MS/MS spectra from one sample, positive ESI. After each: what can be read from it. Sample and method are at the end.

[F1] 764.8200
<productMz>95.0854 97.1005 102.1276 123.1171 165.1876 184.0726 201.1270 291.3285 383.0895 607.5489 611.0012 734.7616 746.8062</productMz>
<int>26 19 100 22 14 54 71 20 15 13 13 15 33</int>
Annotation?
By mass alone: 123.1171 C9H15+, 102.1276 C6H16N+, 97.1005 C7H13+, 95.0854 C7H11+. No confident formula. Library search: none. tR 4255 s.

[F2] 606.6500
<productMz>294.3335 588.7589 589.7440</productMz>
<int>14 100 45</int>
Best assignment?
Likely inorganic or metal-containing ion. (p = 0.80). tR 4269 s.

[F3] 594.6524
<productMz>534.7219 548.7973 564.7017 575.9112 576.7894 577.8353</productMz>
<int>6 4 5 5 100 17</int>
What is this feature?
Likely inorganic or metal-containing ion. (p = 0.65). tR 4234 s.

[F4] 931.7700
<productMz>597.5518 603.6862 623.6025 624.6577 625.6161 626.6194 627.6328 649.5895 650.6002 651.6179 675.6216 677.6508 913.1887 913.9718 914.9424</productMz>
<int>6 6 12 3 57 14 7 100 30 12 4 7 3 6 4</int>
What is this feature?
Ion formula probably C59H104NaO6+. tR 4260 s.
Annotated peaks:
- 675.6216 C42H84NaO4+
- 650.6002 C45H78O2+•

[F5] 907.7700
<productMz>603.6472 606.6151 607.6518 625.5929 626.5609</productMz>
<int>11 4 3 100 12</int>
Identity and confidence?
C57H104NaO6+; most likely C57H104O6 as [M+Na]+. No structure assigned. Class: Glycerolipids. This scan alone may not settle the call. (p = 0.90). tR 4267 s.
Annotated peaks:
- 625.5929 C43H77O2+

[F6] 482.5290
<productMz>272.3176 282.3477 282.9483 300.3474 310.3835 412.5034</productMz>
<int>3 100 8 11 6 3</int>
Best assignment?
The ion is C32H68NO+. This scan alone may not settle the call. Some main peaks are unassigned, so the spectrum may be mixed. tR 4236 s.

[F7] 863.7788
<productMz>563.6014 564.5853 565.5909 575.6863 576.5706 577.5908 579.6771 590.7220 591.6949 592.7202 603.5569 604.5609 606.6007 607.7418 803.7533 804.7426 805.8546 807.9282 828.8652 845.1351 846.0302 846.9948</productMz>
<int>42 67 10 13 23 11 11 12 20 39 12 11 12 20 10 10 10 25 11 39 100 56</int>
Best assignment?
Ion formula probably C53H103N2O6+. Another ion of the same compound would help confirm this. tR 4230 s.

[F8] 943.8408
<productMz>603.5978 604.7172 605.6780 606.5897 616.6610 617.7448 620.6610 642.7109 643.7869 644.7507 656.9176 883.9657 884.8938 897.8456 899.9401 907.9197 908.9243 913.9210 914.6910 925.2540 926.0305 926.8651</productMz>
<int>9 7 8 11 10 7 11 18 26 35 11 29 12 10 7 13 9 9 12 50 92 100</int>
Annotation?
Ion formula probably C59H111N2O6+. Another ion of the same compound would help confirm this. Some main peaks are unassigned, so the spectrum may be mixed. tR 4265 s.

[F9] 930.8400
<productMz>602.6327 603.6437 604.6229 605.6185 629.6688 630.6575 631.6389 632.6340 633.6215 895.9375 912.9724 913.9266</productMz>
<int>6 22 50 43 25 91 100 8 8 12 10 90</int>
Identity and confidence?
Ion formula probably C59H110NO6+. What was isolated is the M+2 isotope of that ion. tR 4273 s.

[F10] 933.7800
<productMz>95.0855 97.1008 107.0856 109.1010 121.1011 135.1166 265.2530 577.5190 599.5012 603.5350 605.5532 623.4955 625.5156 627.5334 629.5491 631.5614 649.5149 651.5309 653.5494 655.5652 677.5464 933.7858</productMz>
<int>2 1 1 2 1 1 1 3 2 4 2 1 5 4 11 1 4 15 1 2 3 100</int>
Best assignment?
Ion formula probably C59H106NaO6+. tR 4291 s.
Annotated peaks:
- 933.7858 C59H106NaO6+ (precursor)
- 677.5464 C43H74NaO4+
- 649.5149 C41H70NaO4+
- 631.5614 C39H76NaO4+
- 603.5350 C39H71O4+
- 265.2530 C18H33O+
- 135.1166 C10H15+
- 121.1011 C9H13+
- 109.1010 C8H13+
- 107.0856 C8H11+
- 97.1008 C7H13+
- 95.0855 C7H11+

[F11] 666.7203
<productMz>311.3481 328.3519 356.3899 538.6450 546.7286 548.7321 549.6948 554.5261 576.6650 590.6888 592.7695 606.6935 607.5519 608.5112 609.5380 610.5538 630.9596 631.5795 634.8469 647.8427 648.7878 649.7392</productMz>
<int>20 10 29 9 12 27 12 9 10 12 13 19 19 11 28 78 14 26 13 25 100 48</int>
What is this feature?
Likely inorganic or metal-containing ion. (p = 0.65). tR 4300 s.

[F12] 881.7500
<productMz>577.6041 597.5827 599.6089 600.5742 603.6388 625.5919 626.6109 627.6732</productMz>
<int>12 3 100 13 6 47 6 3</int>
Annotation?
C55H102NaO6+; most likely C55H102O6 as [M+Na]+. No structure assigned. Class: Glycerolipids. This scan alone may not settle the call. (p = 0.91). tR 4266 s.

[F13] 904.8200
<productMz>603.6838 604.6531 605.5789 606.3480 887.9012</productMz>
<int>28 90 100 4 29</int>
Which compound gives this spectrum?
Ion formula probably C57H108NO6+. What was isolated is the M+2 isotope of that ion. tR 4262 s.

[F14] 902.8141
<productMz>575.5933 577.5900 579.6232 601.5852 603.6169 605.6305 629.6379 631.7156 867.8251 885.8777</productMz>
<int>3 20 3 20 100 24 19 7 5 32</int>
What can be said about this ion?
The ion is C57H108NO6+. This scan alone may not settle the call. tR 4290 s.

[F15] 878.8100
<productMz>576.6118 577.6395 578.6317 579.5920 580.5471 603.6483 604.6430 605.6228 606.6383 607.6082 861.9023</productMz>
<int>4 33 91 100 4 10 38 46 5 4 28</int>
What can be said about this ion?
Ion formula probably C55H106NO6+. What was isolated is the M+2 isotope of that ion. tR 4272 s.

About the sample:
Source: Homo sapiens
Acquired on: LTQ Orbitrap Velos
This injection: time: 48 h; treatment: mock infection; extract: MPLEx chloroform/methanol, lipid phase; method: lipidomics, positive mode, LC-MS/MS, LTQ Orbitrap Velos; material: primary human airway epithelial cells
Data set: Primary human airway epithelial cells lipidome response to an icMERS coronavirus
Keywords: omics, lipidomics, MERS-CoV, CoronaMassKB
